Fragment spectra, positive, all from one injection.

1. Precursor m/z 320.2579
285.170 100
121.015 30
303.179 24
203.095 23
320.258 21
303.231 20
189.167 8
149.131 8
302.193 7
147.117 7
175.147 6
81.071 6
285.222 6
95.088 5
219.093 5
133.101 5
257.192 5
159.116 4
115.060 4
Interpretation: Tentative composition C20H34NO2+. Much of the strong signal is not assigned to this ion. It comes off at 102 s.

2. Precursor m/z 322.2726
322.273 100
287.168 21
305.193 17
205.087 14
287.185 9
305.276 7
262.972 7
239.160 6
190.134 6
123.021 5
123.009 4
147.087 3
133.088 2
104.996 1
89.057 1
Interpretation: The ion is C20H36NO2+. A better scan would help confirm this. It comes off at 102 s.

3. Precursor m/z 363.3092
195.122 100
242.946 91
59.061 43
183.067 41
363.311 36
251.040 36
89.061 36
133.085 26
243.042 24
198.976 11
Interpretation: [M+H]+ of C20H42O5; a weak lead is 3,6,9,12-Tetraoxatetracosan-1-ol, CCCCCCCCCCCCOCCOCCOCCOCCO or something close to it. It comes off at 103 s.

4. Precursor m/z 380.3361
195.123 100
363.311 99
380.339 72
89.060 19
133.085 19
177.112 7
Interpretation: [M+NH4]+ of C20H42O5; probably 3,6,9,12-Tetraoxatetracosan-1-ol, CCCCCCCCCCCCOCCOCCOCCOCCO or a near isomer. Class: Organooxygen compounds. It comes off at 103 s.
Candidates for C20H42O5 [M+NH4]+, with the chance of each: 3,6,9,12-Tetraoxatetracosan-1-ol, CCCCCCCCCCCCOCCOCCOCCOCCO, p=0.79; 2-[2-[2-[2-(3-methylundecoxy)ethoxy]ethoxy]ethoxy]ethanol, CCCCCCCCC(C)CCOCCOCCOCCOCCO, p=0.04; not listed, p=0.17
Peak formulas, by exact mass: 380.339 = precursor; 363.311 = C20H43O5+ (loss of NH3); 195.123 = C8H19O5+

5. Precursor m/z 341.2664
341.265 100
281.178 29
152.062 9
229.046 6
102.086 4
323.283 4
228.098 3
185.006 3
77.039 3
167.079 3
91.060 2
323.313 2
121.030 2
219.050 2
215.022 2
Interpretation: The ion is C18H38NaO4+. This ion alone may not settle the call. It comes off at 105 s.

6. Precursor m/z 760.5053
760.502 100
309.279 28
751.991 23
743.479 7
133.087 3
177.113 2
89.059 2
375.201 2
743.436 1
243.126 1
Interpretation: Tentative composition C36H74NO15+. The call may need more than this one scan. It comes off at 106 s.
Peak formulas, by exact mass: 760.502 = precursor; 743.479 = C36H71O15+ (loss of NH3); 375.201 = C18H31O8+; 309.279 = C20H37O2+; 177.113 = C8H17O4+; 133.087 = C6H13O3+; 89.059 = C4H9O2+

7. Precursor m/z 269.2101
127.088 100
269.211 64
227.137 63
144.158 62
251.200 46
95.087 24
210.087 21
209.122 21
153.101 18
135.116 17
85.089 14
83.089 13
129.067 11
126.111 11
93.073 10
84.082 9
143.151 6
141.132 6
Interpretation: Neutral losses: H2O to 251.200. It comes off at 107 s.

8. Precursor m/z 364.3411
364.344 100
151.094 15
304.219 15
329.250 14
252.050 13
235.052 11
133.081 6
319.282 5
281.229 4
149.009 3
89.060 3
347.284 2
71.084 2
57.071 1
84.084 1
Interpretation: Tentative composition C20H46NO4+. The call may need more than this one scan. It comes off at 108 s.

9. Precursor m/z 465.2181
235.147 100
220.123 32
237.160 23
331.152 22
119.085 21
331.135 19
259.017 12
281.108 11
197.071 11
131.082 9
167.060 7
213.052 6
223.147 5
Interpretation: Candidate ion formulas, none certain: C18H33N4O10+ (95% of fragment height). By mass alone: 119.085 C9H11+. It comes off at 108 s.

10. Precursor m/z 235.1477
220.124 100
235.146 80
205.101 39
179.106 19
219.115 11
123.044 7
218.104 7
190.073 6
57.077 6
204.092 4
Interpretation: Candidate ion formulas, none certain: C18H19+ (43% of fragment height). It comes off at 110 s.

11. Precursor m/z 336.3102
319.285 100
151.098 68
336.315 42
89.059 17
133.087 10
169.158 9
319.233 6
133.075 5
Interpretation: [M+NH4]+ of C18H38O4; probably Triethylene Glycol Monododecyl Ether, CCCCCCCCCCCCOCCOCCOCCO or a near isomer. Class: Organooxygen compounds. It comes off at 111 s.
Candidates for C18H38O4 [M+NH4]+, with the chance of each: Triethylene Glycol Monododecyl Ether, CCCCCCCCCCCCOCCOCCOCCO, p=0.79; 2-[2-[2-(10-methylundecoxy)ethoxy]ethoxy]ethanol, CC(C)CCCCCCCCCOCCOCCOCCO, p=0.03; not listed, p=0.18
Peak formulas, by exact mass: 336.315 = precursor; 319.285 = C18H39O4+ (loss of NH3); 169.158 = C11H21O+; 151.098 = C6H15O4+

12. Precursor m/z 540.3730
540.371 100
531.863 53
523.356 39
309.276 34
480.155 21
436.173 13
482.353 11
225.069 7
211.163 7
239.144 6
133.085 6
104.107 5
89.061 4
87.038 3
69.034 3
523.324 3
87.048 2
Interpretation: By mass alone: 104.107 C5H14NO+, 89.061 C4H9O2+. It comes off at 111 s.

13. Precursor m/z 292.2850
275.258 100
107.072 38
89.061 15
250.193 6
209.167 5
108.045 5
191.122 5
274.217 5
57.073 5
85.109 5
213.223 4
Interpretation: [M+NH4]+ of C16H34O3; a weak lead is 2-(2-dodecoxyethoxy)ethanol, CCCCCCCCCCCCOCCOCCO or something close to it. It comes off at 112 s.
Candidates for C16H34O3 [M+NH4]+, with the chance of each: 2-(2-dodecoxyethoxy)ethanol, CCCCCCCCCCCCOCCOCCO, p=0.67; not listed, p=0.33
Peak formulas, by exact mass: 275.258 = C16H35O3+ (loss of NH3); 213.223 = C14H29O+ (loss of C2H9NO2)

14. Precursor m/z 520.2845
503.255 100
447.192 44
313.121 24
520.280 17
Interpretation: Candidate ion formulas, none certain: C27H42N3O5S+ (96% of fragment height). It comes off at 116 s.

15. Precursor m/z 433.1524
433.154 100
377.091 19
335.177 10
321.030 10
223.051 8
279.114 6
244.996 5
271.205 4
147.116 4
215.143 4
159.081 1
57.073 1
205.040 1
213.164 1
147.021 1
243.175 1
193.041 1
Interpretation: Candidate ion formulas, none certain: C21H26N2O6P+ (91% of fragment height). Neutral losses: C4H8 to 377.091, H3PO4 to 335.177. It comes off at 120 s.

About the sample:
This injection: method: positive ion mode; run type: pooled QC
Dataset: Metabolomics Workbench ST000675 - GNPS - Effects of rosiglitazone treatment on lipid composition
Keywords: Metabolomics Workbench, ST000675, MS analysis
